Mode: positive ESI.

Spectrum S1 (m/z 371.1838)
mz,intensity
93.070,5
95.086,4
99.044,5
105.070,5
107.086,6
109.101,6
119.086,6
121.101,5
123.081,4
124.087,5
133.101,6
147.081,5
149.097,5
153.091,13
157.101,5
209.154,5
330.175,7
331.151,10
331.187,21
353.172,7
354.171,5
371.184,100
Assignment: Small ions: 157.101 C12H13+, 149.097 C10H13O+, 133.101 C10H13+, 123.081 C8H11O+, 121.101 C9H13+, 119.086 C9H11+, 109.101 C8H13+, 107.086 C8H11+, 105.070 C8H9+, 95.086 C7H11+, 93.070 C7H9+. It comes off at 7.9 min.

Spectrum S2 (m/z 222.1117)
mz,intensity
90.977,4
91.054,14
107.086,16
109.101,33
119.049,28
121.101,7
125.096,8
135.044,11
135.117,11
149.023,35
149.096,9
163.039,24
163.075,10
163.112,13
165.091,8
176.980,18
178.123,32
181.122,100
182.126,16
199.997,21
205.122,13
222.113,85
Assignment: Small ions: 135.117 C10H15+, 121.101 C9H13+, 109.101 C8H13+, 107.086 C8H11+, 91.054 C7H7+. It comes off at 7.9 min.

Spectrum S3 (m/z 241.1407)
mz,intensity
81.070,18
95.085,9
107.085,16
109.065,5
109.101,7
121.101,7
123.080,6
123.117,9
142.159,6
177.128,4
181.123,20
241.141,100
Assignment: Not annotated. It comes off at 7.9 min.

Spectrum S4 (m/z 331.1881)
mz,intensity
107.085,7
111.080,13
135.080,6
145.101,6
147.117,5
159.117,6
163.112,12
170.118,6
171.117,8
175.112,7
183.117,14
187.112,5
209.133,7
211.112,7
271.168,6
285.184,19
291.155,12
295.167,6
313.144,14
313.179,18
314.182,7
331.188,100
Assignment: Small ions: 159.117 C12H15+, 147.117 C11H15+, 145.101 C11H13+, 107.085 C8H11+. It comes off at 7.9 min.

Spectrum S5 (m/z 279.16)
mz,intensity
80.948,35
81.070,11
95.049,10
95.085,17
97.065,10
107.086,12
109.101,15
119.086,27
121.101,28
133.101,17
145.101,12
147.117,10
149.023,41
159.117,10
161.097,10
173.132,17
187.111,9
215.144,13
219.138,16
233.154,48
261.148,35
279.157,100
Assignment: Small ions: 173.132 C13H17+, 159.117 C12H15+, 147.117 C11H15+, 145.101 C11H13+, 133.101 C10H13+, 121.101 C9H13+, 119.086 C9H11+, 109.101 C8H13+, 107.086 C8H11+, 95.085 C7H11+, 81.070 C6H9+. It comes off at 7.9 min.

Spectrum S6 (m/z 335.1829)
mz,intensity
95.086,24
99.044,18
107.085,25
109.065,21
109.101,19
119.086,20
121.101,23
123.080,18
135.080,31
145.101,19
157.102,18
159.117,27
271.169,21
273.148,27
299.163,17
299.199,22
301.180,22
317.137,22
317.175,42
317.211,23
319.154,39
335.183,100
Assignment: Small ions: 159.117 C12H15+, 157.102 C12H13+, 145.101 C11H13+, 121.101 C9H13+, 119.086 C9H11+, 109.101 C8H13+, 107.085 C8H11+, 95.086 C7H11+. It comes off at 7.9 min.

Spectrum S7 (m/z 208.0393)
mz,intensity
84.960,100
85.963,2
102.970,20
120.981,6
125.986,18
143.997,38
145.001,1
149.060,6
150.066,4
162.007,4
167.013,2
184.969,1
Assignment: Reads as calcium adduct ion (CaC7H10N3O2+). Confidence 0.80. It comes off at 7.9 min.

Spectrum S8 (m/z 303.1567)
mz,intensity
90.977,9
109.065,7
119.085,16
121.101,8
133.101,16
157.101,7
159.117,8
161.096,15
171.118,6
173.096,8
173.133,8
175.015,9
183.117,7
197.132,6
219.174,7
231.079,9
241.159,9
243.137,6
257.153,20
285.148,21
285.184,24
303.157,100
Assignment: Small ions: 173.133 C13H17+, 159.117 C12H15+, 133.101 C10H13+, 121.101 C9H13+, 119.085 C9H11+. It comes off at 7.9 min.

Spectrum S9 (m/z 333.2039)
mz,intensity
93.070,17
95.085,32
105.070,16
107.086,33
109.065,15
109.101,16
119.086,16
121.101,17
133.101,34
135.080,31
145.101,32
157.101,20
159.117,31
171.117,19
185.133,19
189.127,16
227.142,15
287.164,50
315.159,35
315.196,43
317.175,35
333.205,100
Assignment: Small ions: 159.117 C12H15+, 157.101 C12H13+, 133.101 C10H13+, 121.101 C9H13+, 119.086 C9H11+, 109.101 C8H13+, 107.086 C8H11+, 105.070 C8H9+, 95.085 C7H11+, 93.070 C7H9+. It comes off at 7.9 min.

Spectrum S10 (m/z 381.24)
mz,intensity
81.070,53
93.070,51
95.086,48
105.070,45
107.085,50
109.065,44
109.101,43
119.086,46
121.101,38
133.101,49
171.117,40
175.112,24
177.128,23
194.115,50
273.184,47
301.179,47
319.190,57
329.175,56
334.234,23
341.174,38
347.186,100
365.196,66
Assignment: Small ions: 171.117 C13H15+, 133.101 C10H13+, 121.101 C9H13+, 119.086 C9H11+, 109.101 C8H13+, 107.085 C8H11+, 105.070 C8H9+, 95.086 C7H11+, 93.070 C7H9+, 81.070 C6H9+. It comes off at 7.9 min.

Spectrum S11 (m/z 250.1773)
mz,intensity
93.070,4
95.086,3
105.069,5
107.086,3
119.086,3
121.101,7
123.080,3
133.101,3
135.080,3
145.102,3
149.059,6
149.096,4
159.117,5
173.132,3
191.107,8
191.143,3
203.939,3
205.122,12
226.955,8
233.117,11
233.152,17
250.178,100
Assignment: Small ions: 95.086 C7H11+. It comes off at 7.9 min.

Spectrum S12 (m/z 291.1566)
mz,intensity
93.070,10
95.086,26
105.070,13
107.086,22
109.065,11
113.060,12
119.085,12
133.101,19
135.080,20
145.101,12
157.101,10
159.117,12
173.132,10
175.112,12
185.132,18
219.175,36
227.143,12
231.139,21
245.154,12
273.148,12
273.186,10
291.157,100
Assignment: Small ions: 133.101 C10H13+, 119.085 C9H11+, 107.086 C8H11+, 105.070 C8H9+, 95.086 C7H11+, 93.070 C7H9+. It comes off at 7.9 min.

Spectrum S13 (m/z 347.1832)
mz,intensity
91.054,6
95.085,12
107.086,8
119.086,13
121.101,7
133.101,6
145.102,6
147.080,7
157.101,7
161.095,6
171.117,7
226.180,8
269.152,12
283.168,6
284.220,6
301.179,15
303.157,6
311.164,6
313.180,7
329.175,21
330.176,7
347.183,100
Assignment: Small ions: 171.117 C13H15+, 157.101 C12H13+, 145.102 C11H13+, 133.101 C10H13+, 121.101 C9H13+, 119.086 C9H11+, 107.086 C8H11+, 95.085 C7H11+, 91.054 C7H7+. Possible markers: 91.054 (benzyl or tropylium). It comes off at 7.9 min.

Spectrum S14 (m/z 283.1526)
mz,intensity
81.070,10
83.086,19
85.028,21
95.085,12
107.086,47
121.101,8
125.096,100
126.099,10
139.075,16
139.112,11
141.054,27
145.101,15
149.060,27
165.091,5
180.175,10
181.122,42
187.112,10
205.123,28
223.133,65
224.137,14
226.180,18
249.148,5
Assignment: Small ions: 145.101 C11H13+, 121.101 C9H13+, 107.086 C8H11+, 95.085 C7H11+, 85.028 C4H5O2+, 83.086 C6H11+, 81.070 C6H9+. It comes off at 7.9 min.

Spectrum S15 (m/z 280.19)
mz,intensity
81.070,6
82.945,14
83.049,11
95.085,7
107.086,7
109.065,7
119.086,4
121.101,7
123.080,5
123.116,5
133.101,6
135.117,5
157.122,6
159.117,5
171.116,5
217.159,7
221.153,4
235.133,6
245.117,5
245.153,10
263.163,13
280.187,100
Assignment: Small ions: 159.117 C12H15+, 135.117 C10H15+, 133.101 C10H13+, 123.116 C9H15+, 121.101 C9H13+, 119.086 C9H11+, 107.086 C8H11+, 95.085 C7H11+, 83.049 C5H7O+, 81.070 C6H9+. It comes off at 8.0 min.

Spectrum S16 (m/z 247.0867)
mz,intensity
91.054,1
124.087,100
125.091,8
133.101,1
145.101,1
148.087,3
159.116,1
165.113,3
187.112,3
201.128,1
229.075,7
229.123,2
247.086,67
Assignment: Not annotated. It comes off at 8.0 min.

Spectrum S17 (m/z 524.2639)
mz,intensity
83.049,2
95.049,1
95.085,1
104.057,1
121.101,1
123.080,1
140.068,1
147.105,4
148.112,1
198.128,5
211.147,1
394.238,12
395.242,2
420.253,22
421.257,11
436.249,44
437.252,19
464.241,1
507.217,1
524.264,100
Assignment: Unassigned. It comes off at 8.0 min.

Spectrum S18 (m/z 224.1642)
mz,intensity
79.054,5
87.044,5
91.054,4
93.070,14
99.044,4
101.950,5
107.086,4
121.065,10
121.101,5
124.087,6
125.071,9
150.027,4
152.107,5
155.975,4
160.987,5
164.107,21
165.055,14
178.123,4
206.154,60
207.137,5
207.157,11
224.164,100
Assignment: Small ions: 121.101 C9H13+, 121.065 C8H9O+, 107.086 C8H11+, 93.070 C7H9+, 91.054 C7H7+, 87.044 C4H7O2+, 79.054 C6H7+. It comes off at 8.0 min.

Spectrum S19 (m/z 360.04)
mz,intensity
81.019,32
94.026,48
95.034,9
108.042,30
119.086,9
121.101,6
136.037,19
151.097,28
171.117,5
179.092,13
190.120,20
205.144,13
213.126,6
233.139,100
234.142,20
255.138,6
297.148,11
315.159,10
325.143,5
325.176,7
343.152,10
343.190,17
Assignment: Small ions: 121.101 C9H13+, 119.086 C9H11+. It comes off at 8.0 min.

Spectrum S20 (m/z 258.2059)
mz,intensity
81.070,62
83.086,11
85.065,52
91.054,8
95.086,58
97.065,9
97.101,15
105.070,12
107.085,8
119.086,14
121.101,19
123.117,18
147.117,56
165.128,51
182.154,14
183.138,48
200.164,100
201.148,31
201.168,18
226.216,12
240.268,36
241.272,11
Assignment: Small ions: 123.117 C9H15+, 97.101 C7H13+, 95.086 C7H11+, 83.086 C6H11+, 81.070 C6H9+. It comes off at 8.0 min.

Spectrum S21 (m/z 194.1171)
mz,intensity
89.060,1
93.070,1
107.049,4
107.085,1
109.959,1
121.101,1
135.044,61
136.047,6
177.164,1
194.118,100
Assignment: No confident match or formula. It comes off at 8.1 min.

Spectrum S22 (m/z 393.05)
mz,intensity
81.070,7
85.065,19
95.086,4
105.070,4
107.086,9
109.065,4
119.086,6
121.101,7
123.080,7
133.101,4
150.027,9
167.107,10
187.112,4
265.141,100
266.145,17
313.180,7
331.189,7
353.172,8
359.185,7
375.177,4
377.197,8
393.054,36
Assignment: Small ions: 121.101 C9H13+, 119.086 C9H11+, 107.086 C8H11+, 81.070 C6H9+. It comes off at 8.1 min.

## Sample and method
Source given for the study: environmental samples
Acquired on: Q Exactive
Preparation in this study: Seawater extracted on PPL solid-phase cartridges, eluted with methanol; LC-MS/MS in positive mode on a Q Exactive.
Material: seawater dissolved organic matter
Method: positive mode
Extract: PPL solid-phase extraction
Dataset: Marine DOM Hawaii K-Bay Survey
